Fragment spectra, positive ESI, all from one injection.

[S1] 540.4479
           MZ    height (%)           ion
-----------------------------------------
     523.4216             3
     327.2011            12   C14H31O8+
     221.1380             4
     200.9530            12
     177.1125            13
     133.0862            54
     117.0913             5    C6H13O2+
     103.0391             7     C4H7O3+
      99.1169             4
      91.8884             3
      90.9766             3
      90.0631             4
      89.0597           100
      87.0441             6     C4H7O2+
      85.1012            25      C6H13+
      83.0856             4
      73.0650             4
      71.0858            29      C5H11+
      69.0702             4
      64.9777            11
      59.0496             5      C3H7O+
      57.0703            35       C4H9+
ID: Tentatively CCCCCCCCCCCCCCOCCOCCOCCOCCOCCOCCOCCO or a related isomer (C28H58O8, [M+NH4]+). tR 382 s.
Candidates for C28H58O8 [M+NH4]+, with the chance of each: CCCCCCCCCCCCCCOCCOCCOCCOCCOCCOCCOCCO, p=62%; none of these, p=38%

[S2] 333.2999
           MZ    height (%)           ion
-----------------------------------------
     152.1001             3
     151.0967            46 C6H15O4+ (loss of C13H26)
     151.0663             1
     150.0631            12
     149.0599            11
     133.0862            15
     128.9537             2
     113.0601             1
     107.0703             4
     105.0335             3
      95.0855             2
      91.8876             1
      90.0631             4
      89.0598           100
      89.0233             2
      86.1045             2
      85.1013            21      C6H13+
      72.0891             2
      71.0858            29      C5H11+
      69.0704             2
      58.0737             2
      57.0704            34       C4H9+
ID: Tentatively 2-[2-(2-tridecoxyethoxy)ethoxy]ethanol, CCCCCCCCCCCCCOCCOCCOCCO or a related isomer (C19H40O4, [M+H]+). tR 383 s.
Candidates for C19H40O4 [M+H]+, with the chance of each: 2-[2-(2-tridecoxyethoxy)ethoxy]ethanol, CCCCCCCCCCCCCOCCOCCOCCO, p=65%; 2-[2-[2-(11-methyldodecoxy)ethoxy]ethoxy]ethanol, CC(C)CCCCCCCCCCOCCOCCOCCO, p=4%; none of these, p=31%

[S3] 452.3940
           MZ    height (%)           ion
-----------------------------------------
     436.3708             4
     435.3680            14 C24H51O6+ (loss of NH3)
     385.1788             4
     317.2064            16
     253.1282             5
     240.1523             5
     239.1489            33   C10H23O6+
     195.1231             4
     177.1125             9
     151.0965             5    C6H15O4+
     134.0894             6
     133.0862            68
     103.0390            10     C4H7O3+
      97.1012             4
      90.0631             4
      89.0597           100
      87.0442             7     C4H7O2+
      85.1013            33      C6H13+
      85.0285             3
      83.0857             4      C6H11+
      71.0858            51      C5H11+
      57.0703            46       C4H9+
ID: Tentatively CCCCCCCCCCCCCCOCCOCCOCCOCCOCCO or a related isomer (C24H50O6, [M+NH4]+). tR 383 s.
Candidates for C24H50O6 [M+NH4]+, with the chance of each: CCCCCCCCCCCCCCOCCOCCOCCOCCOCCO, p=56%; none of these, p=44%

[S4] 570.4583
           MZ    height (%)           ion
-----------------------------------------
     470.7193             3
     437.7628             3
     436.4002             3
     371.2288             6 C16H35O9+ (loss of C13H29N)
     302.1767             3
     228.0807             3
     223.8260             3
     208.1161             3
     177.1124            11    C8H17O4+
     134.0896             4
     133.0862            53    C6H13O3+
     121.1010             4
     109.1013             3
     107.0852             4
      97.1012             3
      90.0631             3
      89.0597           100     C4H9O2+
      87.0441             6     C4H7O2+
      85.1012            11      C6H13+
      71.0858            19      C5H11+
      59.0495             3
      57.0704            21       C4H9+
ID: Tentatively CCCCCCCCCCCCCOCCOCCOCCOCCOCCOCCOCCOCCO or a related isomer (C29H60O9, [M+NH4]+). tR 384 s.
Candidates for C29H60O9 [M+NH4]+, with the chance of each: CCCCCCCCCCCCCOCCOCCOCCOCCOCCOCCOCCOCCO, p=53%; CC(C)CCCCCCCCCCOCCOCCOCCOCCOCCOCCOCCOCCO, p=5%; CCCCCCCCCCCC(C)OCCOCCOCCOCCOCCOCCOCCOCCO, p=4%; none of these, p=38%

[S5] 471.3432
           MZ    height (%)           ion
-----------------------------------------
     471.3437           100 C25H47N2O6+ precursor
     370.2812             8
     321.2761             9 C16H37N2O4+ (loss of C9H10O2)
     200.9528            23
     175.0968            31    C8H15O4+
     157.0861            11    C8H13O3+
     147.1167             9     C11H15+
     133.9266             7
     133.1013            11     C10H13+
     121.1014            10      C9H13+
     111.1172            10      C8H15+
     109.1014            12      C8H13+
     107.0858            13      C8H11+
      97.1012             9      C7H13+
      95.0855            15      C7H11+
      91.8885             9
      89.0598            12
      83.0857             8      C6H11+
      81.0700            16       C6H9+
      69.0701            10       C5H9+
      64.9777            36
      57.0703            14       C4H9+
ID: Tentative composition C25H47N2O6+. This ion alone may not settle the call. tR 384 s.

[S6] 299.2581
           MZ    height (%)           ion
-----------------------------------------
     283.2627            14
     283.1751            36
     263.2375            15 C18H31O+ (loss of 2 H2O)
     186.9120            31
     184.8891            33
     164.9300            15
     164.9207            17
     141.1276            21 C9H17O+ (loss of C9H18O2)
     133.1015            14 C10H13+ (loss of C8H22O3)
     133.0863            57
     123.1170            22 C9H15+ (loss of C9H20O3)
     119.0857            15 C9H11+ (loss of C9H24O3)
     109.1013            31 C8H13+ (loss of C10H22O3)
      97.1013            33      C7H13+
      95.0856            27      C7H11+
      89.0598           100
      83.0857            32      C6H11+
      81.0700            47       C6H9+
      71.0858            31      C5H11+
      69.0703            31       C5H9+
      67.0546            17       C5H7+
      57.0703            41       C4H9+
ID: C18H35O3+; most likely C18H34O3 as [M+H]+. No structure assigned. tR 384 s.
Candidates for C18H34O3 [M+H]+, with the chance of each: FA 18:1+1O, CCCCCCCCC1OC1CCCCCCCC(=O)O, p=6%; 10-Oxooctadecanoic acid, CCCCCCCCC(=O)CCCCCCCCC(=O)O, p=4%; none of these, p=90%

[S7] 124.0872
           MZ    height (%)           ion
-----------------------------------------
     124.0872           100 C6H10N3+ precursor
     107.0605             3 C6H7N2+ (loss of NH3)
      84.9597             1
      84.0445            11
      83.0605             8 C4H7N2+ (loss of C2H3N)
      82.0653             1 C5H8N+ (loss of CH2N2)
      82.0527             1
      81.0449             1 C4H5N2+ (loss of C2H5N)
ID: Ion formula C6H10N3+; adduct and structure open. Class: Diazines. tR 384 s.

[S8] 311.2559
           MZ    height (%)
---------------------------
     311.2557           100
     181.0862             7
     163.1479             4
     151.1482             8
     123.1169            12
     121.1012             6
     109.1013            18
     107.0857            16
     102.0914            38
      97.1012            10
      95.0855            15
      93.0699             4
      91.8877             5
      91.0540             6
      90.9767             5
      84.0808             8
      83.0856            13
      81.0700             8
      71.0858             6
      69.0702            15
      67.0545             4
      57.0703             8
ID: Fragments with one fitting formula: 109.1013 C8H13+, 107.0857 C8H11+, 102.0914 C5H12NO+, 97.1012 C7H13+, 95.0855 C7H11+, 93.0699 C7H9+, 91.0540 C7H7+, 84.0808 C5H10N+, 83.0856 C6H11+, 81.0700 C6H9+, 71.0858 C5H11+, 69.0702 C5H9+, 67.0545 C5H7+, 57.0703 C4H9+. tR 385 s.

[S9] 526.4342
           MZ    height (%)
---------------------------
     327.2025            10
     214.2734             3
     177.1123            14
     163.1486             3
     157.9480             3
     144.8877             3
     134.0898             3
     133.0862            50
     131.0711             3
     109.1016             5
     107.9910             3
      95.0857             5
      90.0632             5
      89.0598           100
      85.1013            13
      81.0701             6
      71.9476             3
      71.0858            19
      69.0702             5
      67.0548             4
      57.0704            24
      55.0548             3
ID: Fragments with one fitting formula: 133.0862 C6H13O3+, 95.0857 C7H11+, 89.0598 C4H9O2+, 85.1013 C6H13+, 81.0701 C6H9+, 71.0858 C5H11+, 57.0704 C4H9+. tR 386 s.

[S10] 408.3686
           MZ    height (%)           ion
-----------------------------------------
     392.3456             7
     391.3422            25 C22H47O5+ (loss of NH3)
     196.1266             7
     195.1232            65    C8H19O5+
     177.1126             8
     151.0967             8    C6H15O4+
     151.0756             6
     145.1339             4
     133.0862            43
     119.0858             3
     109.1012             4
     107.0704             6    C4H11O3+
     103.0391             4     C4H7O3+
      99.1169             4
      89.0598           100
      87.0441             5     C4H7O2+
      86.1046             3
      85.1013            28      C6H13+
      81.0701             4
      71.0858            48      C5H11+
      69.0703             4       C5H9+
      57.0704            44       C4H9+
ID: Tentatively 2-[2-[2-(2-tetradecoxyethoxy)ethoxy]ethoxy]ethanol, CCCCCCCCCCCCCCOCCOCCOCCOCCO or a related isomer (C22H46O5, [M+NH4]+). tR 386 s.
Candidates for C22H46O5 [M+NH4]+, with the chance of each: 2-[2-[2-(2-tetradecoxyethoxy)ethoxy]ethoxy]ethanol, CCCCCCCCCCCCCCOCCOCCOCCOCCO, p=68%; none of these, p=32%

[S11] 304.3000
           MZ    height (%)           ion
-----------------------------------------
     304.2999           100 C21H38N+ precursor
     180.1022             1
     107.0704             4
      90.9767             8
      89.0597             3
      85.1013             2      C6H13+
      81.0530             1
      80.0496            25      C5H6N+
      71.0858             4      C5H11+
      57.0704             4       C4H9+
ID: Tentatively Cetylpyridinium, CCCCCCCCCCCCCCCC[n+]1ccccc1 or a related isomer (C21H38N, [M]+). tR 387 s.
Candidates for C21H38N [M]+, with the chance of each: Cetylpyridinium, CCCCCCCCCCCCCCCC[n+]1ccccc1, p=60%; none of these, p=40%

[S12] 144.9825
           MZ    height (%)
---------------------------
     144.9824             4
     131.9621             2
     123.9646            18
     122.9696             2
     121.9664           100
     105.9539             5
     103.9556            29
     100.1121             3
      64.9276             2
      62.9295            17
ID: Reads as inorganic or metal-containing ion. tR 388 s.

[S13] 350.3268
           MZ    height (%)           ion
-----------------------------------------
     334.3031             1
     333.2998             7 C19H41O4+ (loss of NH3)
     152.0999             7
     151.0967            92 C6H15O4+ (loss of C13H29N)
     134.0897             2
     133.0862            20
     113.1329             1
     107.0704             4
      99.1170             2
      97.1013             1
      95.0856             1
      91.8880             2
      90.9767             2
      90.0631             5
      89.0598           100
      85.1013            16      C6H13+
      83.0856             1
      71.0858            23      C5H11+
      69.0702             1
      59.0495             1
      58.0737             1
      57.0703            26       C4H9+
ID: Tentatively 2-[2-(2-tridecoxyethoxy)ethoxy]ethanol, CCCCCCCCCCCCCOCCOCCOCCO or a related isomer (C19H40O4, [M+NH4]+). tR 388 s.
Candidates for C19H40O4 [M+NH4]+, with the chance of each: 2-[2-(2-tridecoxyethoxy)ethoxy]ethanol, CCCCCCCCCCCCCOCCOCCOCCO, p=59%; 2-[2-[2-(11-methyldodecoxy)ethoxy]ethoxy]ethanol, CC(C)CCCCCCCCCCOCCOCCOCCO, p=7%; none of these, p=34%

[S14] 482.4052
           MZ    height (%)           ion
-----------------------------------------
     466.3807             3
     465.3770             4
     418.0751             3
     325.7155             3
     284.1788             4
     283.1752            29 C12H27O7+ (loss of C13H29N)
     231.1441             3
     195.1234             5    C8H19O5+
     177.1124            14
     133.0863            62
     117.0911             4
     107.0857             3
      95.0855             6      C7H11+
      91.8896             5
      90.9766             7
      90.0629             4
      89.0598           100
      85.1013            19      C6H13+
      81.0701             4
      71.0858            23      C5H11+
      64.9778             9
      57.0704            23       C4H9+
ID: C25H56NO7+; most likely C25H52O7 as [M+NH4]+. No structure assigned. tR 389 s.
Candidates for C25H52O7 [M+NH4]+, with the chance of each: CCCCCCCCCCCCCOCCOCCOCCOCCOCCOCCO, p=28%; CCCCCCCCCCCC(C)OCCOCCOCCOCCOCCOCCO (in silico), p=6%; none of these, p=66%

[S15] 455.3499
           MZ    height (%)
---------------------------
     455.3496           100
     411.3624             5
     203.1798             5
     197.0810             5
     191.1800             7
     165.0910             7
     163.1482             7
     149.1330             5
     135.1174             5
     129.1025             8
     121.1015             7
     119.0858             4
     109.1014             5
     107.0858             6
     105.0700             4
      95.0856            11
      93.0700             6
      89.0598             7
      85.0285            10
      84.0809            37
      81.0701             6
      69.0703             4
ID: Fragments with one fitting formula: 163.1482 C12H19+, 149.1330 C11H17+, 135.1174 C10H15+, 129.1025 C6H13N2O+, 121.1015 C9H13+, 119.0858 C9H11+, 109.1014 C8H13+, 107.0858 C8H11+, 105.0700 C8H9+, 95.0856 C7H11+, 93.0700 C7H9+, 89.0598 C4H9O2+, 85.0285 C4H5O2+, 84.0809 C5H10N+, 81.0701 C6H9+, 69.0703 C5H9+. tR 390 s.

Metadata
Organism: Homo sapiens
MS platform: Q Exactive
Study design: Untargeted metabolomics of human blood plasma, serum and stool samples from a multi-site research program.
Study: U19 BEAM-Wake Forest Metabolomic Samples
